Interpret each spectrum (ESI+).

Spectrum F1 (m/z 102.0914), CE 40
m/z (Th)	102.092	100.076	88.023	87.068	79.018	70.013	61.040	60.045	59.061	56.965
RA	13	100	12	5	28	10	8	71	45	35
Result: Ion formula C5H12NO+; adduct and structure open. The spectrum may be mixed. RT = 9.2 min

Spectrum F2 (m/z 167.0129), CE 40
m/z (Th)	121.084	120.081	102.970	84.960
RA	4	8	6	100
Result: Probably not a sample metabolite as such: calcium adduct ion, CaC5H7N2O2+. RT = 9.2 min

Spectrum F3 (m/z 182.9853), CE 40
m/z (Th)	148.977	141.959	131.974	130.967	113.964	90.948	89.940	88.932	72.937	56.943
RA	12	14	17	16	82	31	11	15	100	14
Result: Reads as inorganic or metal-containing ion. RT = 9.2 min

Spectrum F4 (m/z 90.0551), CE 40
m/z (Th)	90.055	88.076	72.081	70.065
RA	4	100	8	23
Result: Not annotated. The spectrum may be mixed. RT = 9.2 min

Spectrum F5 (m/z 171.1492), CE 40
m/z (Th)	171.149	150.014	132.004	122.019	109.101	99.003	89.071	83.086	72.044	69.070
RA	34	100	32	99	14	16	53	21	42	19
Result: Ion formula probably C9H19N2O+. Some main peaks are unassigned, so the spectrum may be mixed. RT = 9.2 min

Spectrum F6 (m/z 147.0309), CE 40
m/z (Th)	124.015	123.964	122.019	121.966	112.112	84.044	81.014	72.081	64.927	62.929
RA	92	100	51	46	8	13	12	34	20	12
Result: Reads as inorganic or metal-containing ion. The spectrum may be mixed. RT = 9.2 min

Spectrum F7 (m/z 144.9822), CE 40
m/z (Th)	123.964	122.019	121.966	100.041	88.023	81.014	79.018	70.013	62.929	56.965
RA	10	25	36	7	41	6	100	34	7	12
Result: No annotation. RT = 9.2 min

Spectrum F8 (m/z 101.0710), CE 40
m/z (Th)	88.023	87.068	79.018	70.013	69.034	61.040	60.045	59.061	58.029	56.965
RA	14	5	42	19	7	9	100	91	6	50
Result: Ion formula probably C4H9N2O+. RT = 9.2 min.
Assigned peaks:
- 58.029 C2H4NO+
- 59.061 C2H7N2+
- 60.045 C2H6NO+

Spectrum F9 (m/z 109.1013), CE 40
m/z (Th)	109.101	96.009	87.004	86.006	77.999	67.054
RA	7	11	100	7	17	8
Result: Ion formula probably C8H13+. Another ion of the same compound would help confirm this. Some main peaks are unassigned, so the spectrum may be mixed. The spectrum may be mixed. RT = 9.2 min

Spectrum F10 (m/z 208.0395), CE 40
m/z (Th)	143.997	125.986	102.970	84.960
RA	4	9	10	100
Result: Reads as inorganic or metal-containing ion. RT = 9.2 min

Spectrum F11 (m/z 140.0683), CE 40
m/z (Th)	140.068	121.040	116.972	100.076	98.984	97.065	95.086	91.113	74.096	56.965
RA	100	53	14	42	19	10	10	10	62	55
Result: Ion formula C5H11NNaO2+; adduct and structure open. Another ion of the same compound would help confirm this. Some main peaks are unassigned, so the spectrum may be mixed. RT = 9.2 min

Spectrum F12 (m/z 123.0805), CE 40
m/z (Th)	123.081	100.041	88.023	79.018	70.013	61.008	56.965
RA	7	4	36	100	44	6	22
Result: C8H11O+; most likely C8H10O as [M+H]+. No structure assigned. Some main peaks are unassigned, so the spectrum may be mixed. The spectrum may be mixed. RT = 9.2 min

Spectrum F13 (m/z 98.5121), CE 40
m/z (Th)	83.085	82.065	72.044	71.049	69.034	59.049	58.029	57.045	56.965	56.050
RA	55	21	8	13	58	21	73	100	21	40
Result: No annotation. RT = 9.3 min

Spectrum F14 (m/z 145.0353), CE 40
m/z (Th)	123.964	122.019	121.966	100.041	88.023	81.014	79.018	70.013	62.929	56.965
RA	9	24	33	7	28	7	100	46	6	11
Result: By mass alone: 79.018 C5H3O+. The spectrum may be mixed. RT = 9.3 min

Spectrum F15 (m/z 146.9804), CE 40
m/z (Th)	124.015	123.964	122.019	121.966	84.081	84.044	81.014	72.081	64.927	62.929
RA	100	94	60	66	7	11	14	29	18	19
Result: No confident match or formula. The spectrum may be mixed. RT = 9.3 min

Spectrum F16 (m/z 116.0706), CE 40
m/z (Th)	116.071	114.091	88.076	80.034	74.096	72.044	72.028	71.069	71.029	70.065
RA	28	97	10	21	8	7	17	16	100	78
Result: Mass differences fit CO to 88.076, CH2O2 to 70.065. By mass alone: 88.076 C4H10NO+, 72.044 C3H6NO+, 70.065 C4H8N+. Possible markers: 70.065 (proline immonium). RT = 9.3 min

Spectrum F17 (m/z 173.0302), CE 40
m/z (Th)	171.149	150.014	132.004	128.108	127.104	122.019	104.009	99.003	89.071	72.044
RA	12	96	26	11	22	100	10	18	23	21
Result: No annotation. RT = 9.3 min

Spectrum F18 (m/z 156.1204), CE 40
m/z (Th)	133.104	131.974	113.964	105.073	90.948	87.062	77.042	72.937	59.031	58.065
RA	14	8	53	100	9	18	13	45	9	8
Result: No annotation. RT = 9.3 min

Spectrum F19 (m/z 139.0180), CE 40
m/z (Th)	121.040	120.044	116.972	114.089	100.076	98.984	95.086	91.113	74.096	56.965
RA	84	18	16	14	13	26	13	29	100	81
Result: No annotation. RT = 9.3 min

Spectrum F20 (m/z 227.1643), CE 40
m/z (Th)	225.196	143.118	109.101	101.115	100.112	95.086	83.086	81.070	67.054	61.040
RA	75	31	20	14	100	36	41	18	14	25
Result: Ion formula probably C13H23O3+. Some main peaks are unassigned, so the spectrum may be mixed. RT = 9.3 min

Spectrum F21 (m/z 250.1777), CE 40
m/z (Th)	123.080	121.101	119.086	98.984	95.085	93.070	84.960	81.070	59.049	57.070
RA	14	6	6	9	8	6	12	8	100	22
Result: Tentatively 13-aminotridec-8-enoic acid, NCCCCC=CCCCCCCC(=O)O or a related isomer (C13H25NO2, [M+Na]+). Class: Fatty Acyls. Another ion of the same compound would help confirm this. RT = 9.3 min.
Assigned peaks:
- 57.070 C4H9+
- 59.049 C3H7O+
- 81.070 C6H9+
- 93.070 C7H9+
- 95.085 C7H11+
- 119.086 C9H11+
- 121.101 C9H13+
- 123.080 C8H11O+

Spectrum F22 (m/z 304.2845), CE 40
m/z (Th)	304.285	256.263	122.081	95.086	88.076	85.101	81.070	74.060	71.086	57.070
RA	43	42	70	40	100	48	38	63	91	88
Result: C17H38NO3+; most likely C17H37NO3 as [M+H]+. No structure assigned. Class: Organonitrogen compounds. RT = 9.3 min.
Assigned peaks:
- 57.070 C4H9+
- 71.086 C5H11+
- 74.060 C3H8NO+
- 81.070 C6H9+
- 85.101 C6H13+
- 88.076 C4H10NO+
- 95.086 C7H11+
- 122.081 C4H12NO3+
- 256.263 C16H34NO+
- 304.285 C17H38NO3+ (precursor)
Possible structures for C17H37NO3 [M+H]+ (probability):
- N,N-bis(2-hydroxyethyl)tridecan-1-amine oxide, CCCCCCCCCCCCC[N+]([O-])(CCO)CCO (49%)
- none of these (51%)

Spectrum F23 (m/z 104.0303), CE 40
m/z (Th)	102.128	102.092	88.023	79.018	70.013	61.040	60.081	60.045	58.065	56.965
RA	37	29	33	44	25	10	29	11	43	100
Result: Unknown. The spectrum may be mixed. RT = 9.3 min

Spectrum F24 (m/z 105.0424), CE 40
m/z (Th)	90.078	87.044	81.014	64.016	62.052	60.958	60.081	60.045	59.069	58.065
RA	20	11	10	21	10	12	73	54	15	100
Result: By mass alone: 60.045 C2H6NO+. RT = 9.3 min

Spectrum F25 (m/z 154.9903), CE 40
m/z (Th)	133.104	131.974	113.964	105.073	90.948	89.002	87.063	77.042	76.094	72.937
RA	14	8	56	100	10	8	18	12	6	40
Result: Probably not a sample metabolite as such: iron adduct ion, FeC4H7N2O+. RT = 9.4 min

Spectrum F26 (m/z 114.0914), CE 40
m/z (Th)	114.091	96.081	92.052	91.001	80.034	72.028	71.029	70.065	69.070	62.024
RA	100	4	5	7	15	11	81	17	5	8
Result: C6H12NO+; most likely C6H11NO as [M+H]+. No structure assigned. RT = 9.4 min

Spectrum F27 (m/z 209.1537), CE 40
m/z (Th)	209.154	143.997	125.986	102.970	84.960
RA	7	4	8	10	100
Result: Ion formula probably C13H21O2+. The call may need more than this one scan. Some main peaks are unassigned, so the spectrum may be mixed. The spectrum may be mixed. RT = 9.4 min

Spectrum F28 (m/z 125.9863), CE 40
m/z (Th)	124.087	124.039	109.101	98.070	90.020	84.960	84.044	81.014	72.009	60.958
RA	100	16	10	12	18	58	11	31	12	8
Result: Unassigned. RT = 9.4 min

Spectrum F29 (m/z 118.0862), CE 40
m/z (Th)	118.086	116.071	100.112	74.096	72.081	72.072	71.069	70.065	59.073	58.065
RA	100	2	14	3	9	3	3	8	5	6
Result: Ion formula C5H12NO2+; adduct and structure open. Class: Carboxylic acids and derivatives. RT = 9.5 min.
Assigned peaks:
- 58.065 C3H8N+
- 70.065 C4H8N+
- 72.081 C4H10N+
- 74.096 C4H12N+
- 118.086 C5H12NO2+ (precursor)

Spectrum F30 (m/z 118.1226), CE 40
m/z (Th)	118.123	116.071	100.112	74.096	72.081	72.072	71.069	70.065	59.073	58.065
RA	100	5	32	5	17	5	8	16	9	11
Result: Tentatively N,N-Diethylethanolamine, CCN(CC)CCO (C6H15NO, [M+H]+). The spectrum may be mixed. RT = 9.5 min.
Assigned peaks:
- 58.065 C3H8N+
- 70.065 C4H8N+
- 72.081 C4H10N+
- 74.096 C4H12N+
- 100.112 C6H14N+
- 118.123 C6H16NO+ (precursor)
Possible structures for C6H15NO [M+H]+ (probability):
- N,N-Diethylethanolamine, CCN(CC)CCO (61%)
- none of these (39%)

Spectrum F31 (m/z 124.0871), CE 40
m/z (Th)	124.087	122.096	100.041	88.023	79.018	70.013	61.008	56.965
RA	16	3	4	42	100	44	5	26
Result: Ion formula probably C6H10N3+. The call may need more than this one scan. RT = 9.5 min

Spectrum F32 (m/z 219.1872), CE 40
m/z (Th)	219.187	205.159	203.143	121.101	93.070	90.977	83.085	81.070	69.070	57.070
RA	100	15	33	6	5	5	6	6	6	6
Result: By mass alone: 121.101 C9H13+, 93.070 C7H9+, 83.085 C6H11+, 81.070 C6H9+, 69.070 C5H9+, 57.070 C4H9+. The spectrum may be mixed. RT = 9.5 min

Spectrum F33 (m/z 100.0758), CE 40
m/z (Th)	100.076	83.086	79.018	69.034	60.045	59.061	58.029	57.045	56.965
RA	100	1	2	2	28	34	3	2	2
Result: Ion formula C5H10NO+; adduct and structure open. RT = 9.5 min

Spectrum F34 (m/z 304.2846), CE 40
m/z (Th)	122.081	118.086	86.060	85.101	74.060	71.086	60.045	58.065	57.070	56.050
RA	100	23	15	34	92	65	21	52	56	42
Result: C17H38NO3+; most likely C17H37NO3 as [M+H]+. No structure assigned. RT = 9.5 min.
Assigned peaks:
- 56.050 C3H6N+
- 57.070 C4H9+
- 58.065 C3H8N+
- 60.045 C2H6NO+
- 71.086 C5H11+
- 74.060 C3H8NO+
- 85.101 C6H13+
- 86.060 C4H8NO+
- 118.086 C5H12NO2+
- 122.081 C4H12NO3+
Possible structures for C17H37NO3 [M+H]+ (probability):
- N,N-bis(2-hydroxyethyl)tridecan-1-amine oxide, CCCCCCCCCCCCC[N+]([O-])(CCO)CCO (51%)
- CCCCCCCCCCCC(C)[N+]([O-])(CCO)CCO (in silico) (3%)
- none of these (46%)

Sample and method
Species: Caenorhabditis elegans
Extract: Unfractionated
Treatment: heat shock
Method: positive mode
Project: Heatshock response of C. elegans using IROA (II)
